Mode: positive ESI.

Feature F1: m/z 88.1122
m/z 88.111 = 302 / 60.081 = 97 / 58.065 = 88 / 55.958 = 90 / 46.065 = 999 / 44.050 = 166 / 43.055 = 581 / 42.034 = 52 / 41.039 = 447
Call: Ion C5H14N+, likely [M+H]+ of C5H13N; structure open. Class: Organonitrogen compounds.
Fragment ions: 41.039: C3H5+ loss of C2H9N; 43.055: C3H7+ loss of C2H7N; 44.050: C2H6N+ loss of C3H8; 46.065: C2H8N+ loss of C3H6; 58.065: C3H8N+ loss of C2H6; 60.081: C3H10N+ loss of C2H4; 88.111: C5H14N+ precursor
Candidates for C5H13N [M+H]+, with the chance of each: 0.16 N-ethylpropan-1-amine, CCCNCC; 0.08 N,N-dimethylpropan-1-amine, CCCN(C)C; 0.04 N-ethylpropan-2-amine, CCNC(C)C; 0.03 methanidyl-methyl-propan-2-ylazanium, [CH2-][NH+](C)C(C)C; 0.69 none of these

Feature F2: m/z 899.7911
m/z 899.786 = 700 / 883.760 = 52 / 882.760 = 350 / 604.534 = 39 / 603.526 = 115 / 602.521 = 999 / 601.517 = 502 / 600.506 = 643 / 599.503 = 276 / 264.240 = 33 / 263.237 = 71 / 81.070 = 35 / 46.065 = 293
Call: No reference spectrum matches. No confident formula. Neutral losses: NH3 to 882.760. Small ions: 46.065 C2H8N+.

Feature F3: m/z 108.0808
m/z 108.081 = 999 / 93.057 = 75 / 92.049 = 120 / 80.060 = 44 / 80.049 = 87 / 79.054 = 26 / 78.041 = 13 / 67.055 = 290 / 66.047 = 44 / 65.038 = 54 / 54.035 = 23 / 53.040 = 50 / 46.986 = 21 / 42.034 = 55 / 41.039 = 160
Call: Ion formula C7H10N+; adduct and structure open. Class: Pyridines and derivatives.
Fragment ions: 41.039: C3H5+ loss of C4H5N; 42.034: C2H4N+ loss of C5H6; 65.038: C5H5+ loss of C2H5N; 79.054: C6H7+ loss of CH3N; 80.049: C5H6N+ loss of C2H4; 92.049: C6H6N+ loss of CH4; 93.057: C6H7N+•; 108.081: C7H10N+ precursor

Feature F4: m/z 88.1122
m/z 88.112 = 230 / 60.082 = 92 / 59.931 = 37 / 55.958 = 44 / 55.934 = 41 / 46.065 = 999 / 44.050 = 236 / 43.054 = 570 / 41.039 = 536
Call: Ion C5H14N+, likely [M+H]+ of C5H13N; structure open. Class: Organonitrogen compounds.
Fragment ions: 41.039: C3H5+ loss of C2H9N; 43.054: C3H7+ loss of C2H7N; 44.050: C2H6N+ loss of C3H8; 46.065: C2H8N+ loss of C3H6; 60.082: C3H10N+ loss of C2H4; 88.112: C5H14N+ precursor
Candidates for C5H13N [M+H]+, with the chance of each: 0.16 N-ethylpropan-1-amine, CCCNCC; 0.08 N,N-dimethylpropan-1-amine, CCCN(C)C; 0.04 N-ethylpropan-2-amine, CCNC(C)C; 0.03 methanidyl-methyl-propan-2-ylazanium, [CH2-][NH+](C)C(C)C; 0.69 none of these

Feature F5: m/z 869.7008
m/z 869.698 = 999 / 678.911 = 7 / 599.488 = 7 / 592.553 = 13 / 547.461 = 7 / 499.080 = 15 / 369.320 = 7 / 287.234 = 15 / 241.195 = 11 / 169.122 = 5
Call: Ion formula C53H98KO6+; adduct and structure open. This ion alone may not settle the call.

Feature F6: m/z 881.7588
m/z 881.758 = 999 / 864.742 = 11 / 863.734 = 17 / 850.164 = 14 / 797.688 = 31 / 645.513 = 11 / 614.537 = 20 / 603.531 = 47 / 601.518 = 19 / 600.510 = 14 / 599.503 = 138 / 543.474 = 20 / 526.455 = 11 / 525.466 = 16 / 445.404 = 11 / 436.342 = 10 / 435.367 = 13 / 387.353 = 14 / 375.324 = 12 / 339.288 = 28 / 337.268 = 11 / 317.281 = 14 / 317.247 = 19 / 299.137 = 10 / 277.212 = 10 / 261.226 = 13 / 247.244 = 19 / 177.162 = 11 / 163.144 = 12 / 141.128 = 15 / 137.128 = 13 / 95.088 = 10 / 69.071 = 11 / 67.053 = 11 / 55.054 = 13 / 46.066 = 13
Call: Tentative composition C57H101O6+.
Fragment ions: 55.054: C4H7+; 67.053: C5H7+; 69.071: C5H9+; 141.128: C9H17O+; 317.247: C21H33O2+; 339.288: C21H39O3+; 375.324: C25H43O2+; 435.367: C24H51O6+; 445.404: C30H53O2+; 525.466: C36H61O2+; 543.474: C36H63O3+; 599.503: C39H67O4+; 600.510: C39H68O4+•; 601.518: C39H69O4+; 603.531: C39H71O4+; 881.758: C57H101O6+ precursor

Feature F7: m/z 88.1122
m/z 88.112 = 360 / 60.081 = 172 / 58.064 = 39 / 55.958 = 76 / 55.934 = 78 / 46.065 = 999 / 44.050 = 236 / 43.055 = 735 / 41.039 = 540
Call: Ion C5H14N+, likely [M+H]+ of C5H13N; structure open. Class: Organonitrogen compounds.
Fragment ions: 41.039: C3H5+ loss of C2H9N; 43.055: C3H7+ loss of C2H7N; 44.050: C2H6N+ loss of C3H8; 46.065: C2H8N+ loss of C3H6; 60.081: C3H10N+ loss of C2H4; 88.112: C5H14N+ precursor
Candidates for C5H13N [M+H]+, with the chance of each: 0.16 N-ethylpropan-1-amine, CCCNCC; 0.08 N,N-dimethylpropan-1-amine, CCCN(C)C; 0.04 N-ethylpropan-2-amine, CCNC(C)C; 0.03 methanidyl-methyl-propan-2-ylazanium, [CH2-][NH+](C)C(C)C; 0.69 none of these

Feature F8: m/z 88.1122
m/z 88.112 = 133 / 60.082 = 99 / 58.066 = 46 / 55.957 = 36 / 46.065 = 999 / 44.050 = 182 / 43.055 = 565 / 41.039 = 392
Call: Ion C5H14N+, likely [M+H]+ of C5H13N; structure open. Class: Organonitrogen compounds.
Fragment ions: 41.039: C3H5+ loss of C2H9N; 43.055: C3H7+ loss of C2H7N; 44.050: C2H6N+ loss of C3H8; 46.065: C2H8N+ loss of C3H6; 58.066: C3H8N+ loss of C2H6; 60.082: C3H10N+ loss of C2H4; 88.112: C5H14N+ precursor
Candidates for C5H13N [M+H]+, with the chance of each: 0.16 N-ethylpropan-1-amine, CCCNCC; 0.08 N,N-dimethylpropan-1-amine, CCCN(C)C; 0.04 N-ethylpropan-2-amine, CCNC(C)C; 0.03 methanidyl-methyl-propan-2-ylazanium, [CH2-][NH+](C)C(C)C; 0.69 none of these

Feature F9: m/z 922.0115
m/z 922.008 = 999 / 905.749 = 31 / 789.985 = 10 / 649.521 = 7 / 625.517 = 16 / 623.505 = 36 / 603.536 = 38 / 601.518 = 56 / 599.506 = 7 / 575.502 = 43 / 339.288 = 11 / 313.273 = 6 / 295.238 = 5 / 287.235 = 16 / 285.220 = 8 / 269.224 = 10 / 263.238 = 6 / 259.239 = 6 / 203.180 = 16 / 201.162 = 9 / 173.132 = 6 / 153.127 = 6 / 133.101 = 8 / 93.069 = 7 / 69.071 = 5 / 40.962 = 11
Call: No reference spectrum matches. No confident formula. Small ions: 173.132 C13H17+, 153.127 C10H17O+, 133.101 C10H13+.

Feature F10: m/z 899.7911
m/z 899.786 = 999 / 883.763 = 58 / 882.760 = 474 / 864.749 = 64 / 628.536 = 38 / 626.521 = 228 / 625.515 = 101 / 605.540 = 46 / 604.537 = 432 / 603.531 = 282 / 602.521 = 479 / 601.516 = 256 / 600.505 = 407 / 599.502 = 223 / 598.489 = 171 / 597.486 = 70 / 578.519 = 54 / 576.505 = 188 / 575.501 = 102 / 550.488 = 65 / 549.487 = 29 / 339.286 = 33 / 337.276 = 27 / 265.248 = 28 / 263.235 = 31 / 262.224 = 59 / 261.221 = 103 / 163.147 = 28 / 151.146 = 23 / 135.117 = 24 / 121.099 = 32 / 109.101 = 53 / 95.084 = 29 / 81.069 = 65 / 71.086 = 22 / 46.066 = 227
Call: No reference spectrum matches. No confident formula. Neutral losses: NH3 to 882.760, H2O + NH3 to 864.749. Small ions: 163.147 C12H19+, 109.101 C8H13+, 81.069 C6H9+, 46.066 C2H8N+.

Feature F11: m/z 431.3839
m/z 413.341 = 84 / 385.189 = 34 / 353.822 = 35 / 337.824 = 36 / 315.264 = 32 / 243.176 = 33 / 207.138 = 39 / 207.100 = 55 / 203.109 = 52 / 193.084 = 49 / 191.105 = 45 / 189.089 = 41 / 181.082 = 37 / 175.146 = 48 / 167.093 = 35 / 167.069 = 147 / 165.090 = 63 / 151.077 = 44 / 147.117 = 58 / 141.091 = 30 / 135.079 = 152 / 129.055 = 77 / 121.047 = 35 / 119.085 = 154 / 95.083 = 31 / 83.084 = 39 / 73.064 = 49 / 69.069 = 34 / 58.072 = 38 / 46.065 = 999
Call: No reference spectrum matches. No confident formula. Small ions: 147.117 C11H15+, 129.055 C6H9O3+, 119.085 C9H11+, 46.065 C2H8N+.

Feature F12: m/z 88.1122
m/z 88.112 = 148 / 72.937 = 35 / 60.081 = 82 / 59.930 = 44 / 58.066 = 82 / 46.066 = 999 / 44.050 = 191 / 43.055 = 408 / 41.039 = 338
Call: Ion C5H14N+, likely [M+H]+ of C5H13N; structure open. Class: Organonitrogen compounds.
Fragment ions: 41.039: C3H5+ loss of C2H9N; 43.055: C3H7+ loss of C2H7N; 44.050: C2H6N+ loss of C3H8; 46.066: C2H8N+ loss of C3H6; 60.081: C3H10N+ loss of C2H4; 88.112: C5H14N+ precursor
Candidates for C5H13N [M+H]+, with the chance of each: 0.16 N-ethylpropan-1-amine, CCCNCC; 0.08 N,N-dimethylpropan-1-amine, CCCN(C)C; 0.04 N-ethylpropan-2-amine, CCNC(C)C; 0.03 methanidyl-methyl-propan-2-ylazanium, [CH2-][NH+](C)C(C)C; 0.69 none of these

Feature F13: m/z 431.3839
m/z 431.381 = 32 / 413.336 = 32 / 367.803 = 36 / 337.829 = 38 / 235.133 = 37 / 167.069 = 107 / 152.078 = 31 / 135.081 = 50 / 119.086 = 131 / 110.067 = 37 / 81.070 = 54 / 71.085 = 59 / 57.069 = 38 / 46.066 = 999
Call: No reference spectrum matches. Formula candidates: C24H51N2O4+ 0.34. Small ions: 119.086 C9H11+, 81.070 C6H9+, 71.085 C5H11+, 46.066 C2H8N+.

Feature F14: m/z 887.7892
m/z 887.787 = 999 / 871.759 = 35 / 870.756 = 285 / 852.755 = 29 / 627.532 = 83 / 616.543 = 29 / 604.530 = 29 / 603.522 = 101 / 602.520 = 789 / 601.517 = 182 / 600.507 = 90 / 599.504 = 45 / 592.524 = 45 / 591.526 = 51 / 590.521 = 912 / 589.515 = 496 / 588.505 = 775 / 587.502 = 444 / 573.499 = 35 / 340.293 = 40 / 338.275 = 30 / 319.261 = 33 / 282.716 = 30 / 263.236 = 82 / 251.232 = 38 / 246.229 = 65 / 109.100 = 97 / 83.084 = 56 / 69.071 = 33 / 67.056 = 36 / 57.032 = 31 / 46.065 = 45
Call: Ion formula C56H104NO6+; adduct and structure open. The selected precursor is its M+1 isotope peak.

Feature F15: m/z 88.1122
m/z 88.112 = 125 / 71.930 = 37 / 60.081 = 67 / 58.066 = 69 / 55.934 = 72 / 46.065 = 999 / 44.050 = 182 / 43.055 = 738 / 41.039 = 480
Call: Ion C5H14N+, likely [M+H]+ of C5H13N; structure open. Class: Organonitrogen compounds.
Fragment ions: 41.039: C3H5+ loss of C2H9N; 43.055: C3H7+ loss of C2H7N; 44.050: C2H6N+ loss of C3H8; 46.065: C2H8N+ loss of C3H6; 58.066: C3H8N+ loss of C2H6; 60.081: C3H10N+ loss of C2H4; 88.112: C5H14N+ precursor
Candidates for C5H13N [M+H]+, with the chance of each: 0.16 N-ethylpropan-1-amine, CCCNCC; 0.08 N,N-dimethylpropan-1-amine, CCCN(C)C; 0.04 N-ethylpropan-2-amine, CCNC(C)C; 0.03 methanidyl-methyl-propan-2-ylazanium, [CH2-][NH+](C)C(C)C; 0.69 none of these

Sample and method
Source: Homo sapiens
Acquired on: 6545 Q-TOF LC/MS
Sample: dose: 40 uL injection
Dataset: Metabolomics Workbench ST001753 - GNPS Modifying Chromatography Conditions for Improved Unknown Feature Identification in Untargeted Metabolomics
Tags: GNPS
Accession: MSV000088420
